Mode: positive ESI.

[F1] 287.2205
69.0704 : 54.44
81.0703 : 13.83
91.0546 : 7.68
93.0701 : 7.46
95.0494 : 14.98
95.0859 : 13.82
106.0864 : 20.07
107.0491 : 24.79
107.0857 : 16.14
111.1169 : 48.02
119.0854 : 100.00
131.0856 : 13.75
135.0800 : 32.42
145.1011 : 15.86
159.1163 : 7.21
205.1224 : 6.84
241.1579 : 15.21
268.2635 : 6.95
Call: Fragments: 135.0800 C9H11O+, 119.0854 C9H11+, 111.1169 C8H15+, 69.0704 C5H9+. Likely formula C16H30O4 ([M+H]+, ion C16H31O4+). Confidence 0.80. Retention time: 8.1 min.

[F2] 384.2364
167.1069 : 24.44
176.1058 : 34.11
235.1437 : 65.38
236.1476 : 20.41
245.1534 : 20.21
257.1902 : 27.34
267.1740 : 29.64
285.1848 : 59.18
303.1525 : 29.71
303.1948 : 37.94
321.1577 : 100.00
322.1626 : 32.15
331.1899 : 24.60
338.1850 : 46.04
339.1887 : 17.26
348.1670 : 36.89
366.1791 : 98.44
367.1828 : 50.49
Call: Fragments: 303.1948 C19H27O3+, 285.1848 C19H25O2+. Tentative composition C20H34NO6+. Retention time: 8.1 min.

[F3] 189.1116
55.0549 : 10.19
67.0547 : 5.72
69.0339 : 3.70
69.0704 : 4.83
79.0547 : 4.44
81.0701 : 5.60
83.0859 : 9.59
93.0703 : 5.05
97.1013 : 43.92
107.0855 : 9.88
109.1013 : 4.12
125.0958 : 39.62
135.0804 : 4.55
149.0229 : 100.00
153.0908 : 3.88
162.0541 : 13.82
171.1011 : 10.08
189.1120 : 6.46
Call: Mass differences fit H2O to 171.1011, CH2O2 + H2O to 125.0958. Tentatively Azelaic acid, O=C(O)CCCCCCCC(=O)O (C9H16O4, [M+H]+). Some main peaks are unassigned, so the spectrum may be mixed. Retention time: 8.1 min.

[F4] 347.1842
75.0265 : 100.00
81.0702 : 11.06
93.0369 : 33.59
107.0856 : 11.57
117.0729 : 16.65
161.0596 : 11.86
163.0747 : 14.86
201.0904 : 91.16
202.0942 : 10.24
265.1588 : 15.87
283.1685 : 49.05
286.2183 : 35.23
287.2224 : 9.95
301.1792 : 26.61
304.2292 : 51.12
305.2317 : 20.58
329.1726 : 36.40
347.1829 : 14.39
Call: Mass differences fit CH2O2 to 301.1792, CH2O2 + H2O to 283.1685. Assigned ions: 301.1792 C19H25O3+, 283.1685 C19H23O2+, 201.0904 C13H13O2+. Likely formula C20H26O5 ([M+H]+, ion C20H27O5+). Retention time: 8.2 min.

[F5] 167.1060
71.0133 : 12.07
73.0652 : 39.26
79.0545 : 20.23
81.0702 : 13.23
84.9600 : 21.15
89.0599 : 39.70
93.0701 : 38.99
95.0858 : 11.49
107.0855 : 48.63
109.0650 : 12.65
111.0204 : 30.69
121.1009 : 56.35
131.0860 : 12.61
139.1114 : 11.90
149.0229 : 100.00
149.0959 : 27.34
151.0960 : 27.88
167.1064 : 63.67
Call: Mass differences fit H2O to 149.0959, CH2O2 to 121.1009, C2H4O2 to 107.0855, C6H6 to 89.0599. Main product ions: 121.1009 C9H13+, 107.0855 C8H11+, 93.0701 C7H9+, 73.0652 C4H9O+. Likely formula C10H14O2 ([M+H]+, ion C10H15O2+). Confidence 0.78. Retention time: 8.3 min.
Candidates for C10H14O2 [M+H]+, with the chance of each: C=C(C)C1CC(=O)C2(C)OC2C1 0.35; Nepetalactone, CC1=COC(=O)C2C(C)CCC12 0.11; Wine lactone, CC1=CC2OC(=O)C(C)C2CC1 0.07; none of these 0.47

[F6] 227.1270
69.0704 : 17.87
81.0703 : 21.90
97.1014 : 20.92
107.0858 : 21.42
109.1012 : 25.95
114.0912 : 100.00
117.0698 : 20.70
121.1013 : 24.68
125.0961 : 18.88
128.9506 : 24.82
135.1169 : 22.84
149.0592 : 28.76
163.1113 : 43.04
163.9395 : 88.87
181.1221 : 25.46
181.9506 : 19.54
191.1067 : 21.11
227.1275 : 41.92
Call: Mass differences fit 2 H2O to 191.1067, CH2O2 to 181.1221, CH2O2 + H2O to 163.1113, C6H10O4 to 81.0703. Assigned ions: 163.1113 C11H15O+, 149.0592 C9H9O2+, 109.1012 C8H13+. Tentative composition C12H19O4+. Confidence 0.64. Retention time: 8.2 min.

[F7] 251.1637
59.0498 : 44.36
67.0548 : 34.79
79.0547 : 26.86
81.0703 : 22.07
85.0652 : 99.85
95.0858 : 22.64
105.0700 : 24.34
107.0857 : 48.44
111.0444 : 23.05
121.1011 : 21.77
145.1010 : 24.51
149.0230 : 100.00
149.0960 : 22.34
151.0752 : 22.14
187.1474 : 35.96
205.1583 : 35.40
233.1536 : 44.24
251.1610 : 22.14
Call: Mass differences fit H2O to 233.1536, CH2O2 to 205.1583, CH2O2 + H2O to 187.1474. Likely formula C15H22O3 ([M+H]+, ion C15H23O3+). Confidence 0.94. Retention time: 8.2 min.

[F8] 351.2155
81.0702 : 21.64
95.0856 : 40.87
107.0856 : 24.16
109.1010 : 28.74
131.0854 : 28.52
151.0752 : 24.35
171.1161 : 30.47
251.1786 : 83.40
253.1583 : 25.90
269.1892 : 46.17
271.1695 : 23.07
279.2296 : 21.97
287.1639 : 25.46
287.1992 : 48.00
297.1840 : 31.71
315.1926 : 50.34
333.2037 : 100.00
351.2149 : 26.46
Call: Mass differences fit 3 H2O to 297.1840. Fragments: 297.1840 C20H25O2+, 287.1992 C19H27O2+, 269.1892 C19H25O+, 251.1786 C19H23+, 171.1161 C13H15+, 95.0856 C7H11+. Likely formula C20H30O5 ([M+H]+, ion C20H31O5+). Confidence 0.85. Retention time: 8.3 min.
Candidates for C20H30O5 [M+H]+, with the chance of each: CC1C(=O)C23CC(O)C4C(C)(C(=O)O)CCCC4(C)C2(O)CCC1C3 0.06; C=C1C(O)C23CC1(O)CCC2C1(C)CCCC(C)(C(=O)O)C1CC3O 0.04; CC1C2=CC(=O)OC2(O)CC2C1C(O)CC1C(C)(CO)CCCC21C 0.03; C=C1C2CC3(CCC4C(C)(C(=O)O)CCCC4(C)C3C(O)C2O)C1O 0.03; none of these 0.84

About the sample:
Organisms in the study include: Bacteria, Fungi
MS platform: Q Exactive Plus
Setting: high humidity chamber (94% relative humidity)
Material: building material coupon swab
Project: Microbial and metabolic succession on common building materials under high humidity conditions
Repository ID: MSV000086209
